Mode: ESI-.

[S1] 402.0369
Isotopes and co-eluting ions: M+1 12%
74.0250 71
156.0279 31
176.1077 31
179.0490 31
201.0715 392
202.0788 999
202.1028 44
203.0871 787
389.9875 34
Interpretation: Likely copper adduct ion: CuC16H19O8-. Retention 268 s. Collision energy 40.

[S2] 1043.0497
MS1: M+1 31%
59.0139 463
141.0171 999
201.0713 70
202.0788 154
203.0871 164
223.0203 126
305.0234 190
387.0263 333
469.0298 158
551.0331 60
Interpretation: Likely salt cluster ion: C26H39O26Na12-. Retention 254 s. Collision energy 40.

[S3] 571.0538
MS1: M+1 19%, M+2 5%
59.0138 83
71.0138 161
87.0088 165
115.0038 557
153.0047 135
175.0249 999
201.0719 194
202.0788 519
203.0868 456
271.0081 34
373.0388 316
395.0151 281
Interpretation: Fragments with one fitting formula: 115.0038 C4H3O4-, 87.0088 C3H3O3-, 71.0138 C3H3O2-, 59.0138 C2H3O2-. Retention 269 s. Collision energy 40.

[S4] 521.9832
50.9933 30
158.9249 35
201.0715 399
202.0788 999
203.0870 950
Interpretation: Composition C10H15N5O14P3-; not identified further. Retention 270 s. Collision energy 40.

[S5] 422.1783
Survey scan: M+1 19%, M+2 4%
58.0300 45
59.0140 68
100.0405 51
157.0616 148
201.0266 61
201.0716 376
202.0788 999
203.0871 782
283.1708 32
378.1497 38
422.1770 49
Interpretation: Fragments with one fitting formula: 157.0616 C6H9N2O3-, 100.0405 C4H6NO2-, 59.0140 C2H3O2-. Retention 267 s. Collision energy 40.

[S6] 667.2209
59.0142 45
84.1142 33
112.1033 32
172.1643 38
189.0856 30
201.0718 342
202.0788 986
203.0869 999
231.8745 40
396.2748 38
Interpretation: Tentative formulas, best first: C23H39F3N4O13P- (score 1.00, explains 81%). If right, neutral C23H40F3N4O13P, [M-H]-. The spectrum may be mixed. Retention 267 s. Collision energy 40.

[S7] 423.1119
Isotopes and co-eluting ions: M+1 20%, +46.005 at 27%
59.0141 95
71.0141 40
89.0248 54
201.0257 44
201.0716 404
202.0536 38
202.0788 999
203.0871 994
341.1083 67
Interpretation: Fragments with one fitting formula: 89.0248 C3H5O3-, 59.0141 C2H3O2-. Retention 258 s. Collision energy 40.

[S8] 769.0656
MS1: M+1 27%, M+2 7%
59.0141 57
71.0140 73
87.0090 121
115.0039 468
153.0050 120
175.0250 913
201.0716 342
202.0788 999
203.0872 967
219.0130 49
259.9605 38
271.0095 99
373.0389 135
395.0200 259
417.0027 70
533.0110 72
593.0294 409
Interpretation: Fragments with one fitting formula: 115.0039 C4H3O4-, 87.0090 C3H3O3-, 71.0140 C3H3O2-, 59.0141 C2H3O2-. Retention 270 s. Collision energy 40.

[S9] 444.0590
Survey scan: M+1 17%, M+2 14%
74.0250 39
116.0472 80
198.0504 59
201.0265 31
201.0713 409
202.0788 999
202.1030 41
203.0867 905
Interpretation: Tentative formulas, best first: C17H18NO11S- (score 0.39, explains 81%). Retention 262 s. Collision energy 40.

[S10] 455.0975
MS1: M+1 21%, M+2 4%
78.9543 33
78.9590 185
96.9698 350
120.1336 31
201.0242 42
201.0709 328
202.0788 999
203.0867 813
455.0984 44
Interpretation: Tentatively flavin mononucleotide, Cc1cc2nc3c(O)nc(=O)nc-3n(CC(O)C(O)C(O)COP(=O)(O)O)c2cc1C (C17H21N4O9P, [M-H]-). Retention 267 s. Collision energy 40.
Chance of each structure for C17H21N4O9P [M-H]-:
  0.63 flavin mononucleotide, Cc1cc2nc3c(O)nc(=O)nc-3n(CC(O)C(O)C(O)COP(=O)(O)O)c2cc1C
  0.37 not listed

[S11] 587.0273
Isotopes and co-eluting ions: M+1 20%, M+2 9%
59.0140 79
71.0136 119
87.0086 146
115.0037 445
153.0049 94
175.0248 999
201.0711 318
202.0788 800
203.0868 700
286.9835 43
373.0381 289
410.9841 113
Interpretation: Tentative composition C15H22N2NaO17P2-. Another ion of the same compound would help confirm this. Retention 270 s. Collision energy 40.

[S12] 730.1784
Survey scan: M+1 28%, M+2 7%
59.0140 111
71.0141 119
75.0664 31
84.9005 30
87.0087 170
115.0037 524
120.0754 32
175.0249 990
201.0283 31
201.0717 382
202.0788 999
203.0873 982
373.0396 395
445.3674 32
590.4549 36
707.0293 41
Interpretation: Fragments with one fitting formula: 115.0037 C4H3O4-, 87.0087 C3H3O3-, 71.0141 C3H3O2-, 59.0140 C2H3O2-. Retention 269 s. Collision energy 40.

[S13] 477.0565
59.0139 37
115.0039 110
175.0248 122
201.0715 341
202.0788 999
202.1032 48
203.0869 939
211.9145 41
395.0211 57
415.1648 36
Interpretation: Fragments with one fitting formula: 115.0039 C4H3O4-. Tentative formulas, best first: C23H13N2O10- (score 0.21, explains 80%). The spectrum may be mixed. Retention 268 s. Collision energy 40.

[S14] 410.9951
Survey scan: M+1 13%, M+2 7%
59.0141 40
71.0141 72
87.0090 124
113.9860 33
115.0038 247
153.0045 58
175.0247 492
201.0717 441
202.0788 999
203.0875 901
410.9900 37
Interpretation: Fragments with one fitting formula: 115.0038 C4H3O4-, 87.0090 C3H3O3-, 71.0141 C3H3O2-. Retention 269 s. Collision energy 40.

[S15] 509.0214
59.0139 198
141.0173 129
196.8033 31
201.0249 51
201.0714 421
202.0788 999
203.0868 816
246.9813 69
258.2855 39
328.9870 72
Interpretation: Likely copper adduct ion: CuC15H18N4O12-. Retention 261 s. Collision energy 40.

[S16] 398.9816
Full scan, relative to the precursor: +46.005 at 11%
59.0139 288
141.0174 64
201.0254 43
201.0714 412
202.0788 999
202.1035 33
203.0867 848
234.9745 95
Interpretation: Likely copper adduct ion: CuC12H16O9S-. Retention 259 s. Collision energy 40.

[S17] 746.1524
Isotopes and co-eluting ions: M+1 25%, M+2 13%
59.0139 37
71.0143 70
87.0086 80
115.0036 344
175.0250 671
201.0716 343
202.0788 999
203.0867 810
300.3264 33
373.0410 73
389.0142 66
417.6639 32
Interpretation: Fragments with one fitting formula: 115.0036 C4H3O4-, 87.0086 C3H3O3-, 71.0143 C3H3O2-. Tentative formulas, best first: C40H28NO14- (score 0.27, explains 93%). Retention 269 s. Collision energy 40.

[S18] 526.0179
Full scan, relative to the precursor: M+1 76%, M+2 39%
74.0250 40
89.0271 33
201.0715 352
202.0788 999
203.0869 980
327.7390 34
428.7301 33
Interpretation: No confident match or formula. Retention 268 s. Collision energy 40.

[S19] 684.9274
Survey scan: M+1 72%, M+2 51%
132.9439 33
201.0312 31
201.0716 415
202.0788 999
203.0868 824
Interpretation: No confident match or formula. Retention 266 s. Collision energy 40.

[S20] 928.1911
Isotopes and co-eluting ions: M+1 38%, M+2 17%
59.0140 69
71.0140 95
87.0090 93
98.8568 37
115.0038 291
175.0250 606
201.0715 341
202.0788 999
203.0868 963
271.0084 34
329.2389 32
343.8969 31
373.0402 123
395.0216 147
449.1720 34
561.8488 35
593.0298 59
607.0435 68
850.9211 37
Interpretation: Fragments with one fitting formula: 115.0038 C4H3O4-, 87.0090 C3H3O3-, 71.0140 C3H3O2-, 59.0140 C2H3O2-. Retention 270 s. Collision energy 40.

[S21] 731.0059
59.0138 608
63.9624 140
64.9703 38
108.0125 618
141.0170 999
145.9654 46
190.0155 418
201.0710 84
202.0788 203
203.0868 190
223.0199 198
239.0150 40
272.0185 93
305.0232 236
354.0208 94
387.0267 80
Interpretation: Likely salt cluster ion: C16H27O20PNa7-. The spectrum may be mixed. Retention 254 s. Collision energy 40.

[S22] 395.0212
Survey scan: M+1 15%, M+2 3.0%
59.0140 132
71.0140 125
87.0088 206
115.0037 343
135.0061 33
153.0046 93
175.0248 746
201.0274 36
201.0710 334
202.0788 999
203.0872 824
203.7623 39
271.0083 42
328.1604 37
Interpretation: Fragments with one fitting formula: 115.0037 C4H3O4-, 87.0088 C3H3O3-, 71.0140 C3H3O2-, 59.0140 C2H3O2-. Retention 269 s. Collision energy 40.

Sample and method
Instrument: Thermo Orbitrap Exploris 120
Run type: pooled QC
Sample: material: Colon; chromatography: HILIC; Premier ZHILIC column (2.1 × 100 mm, 1.7 μm)
Dataset: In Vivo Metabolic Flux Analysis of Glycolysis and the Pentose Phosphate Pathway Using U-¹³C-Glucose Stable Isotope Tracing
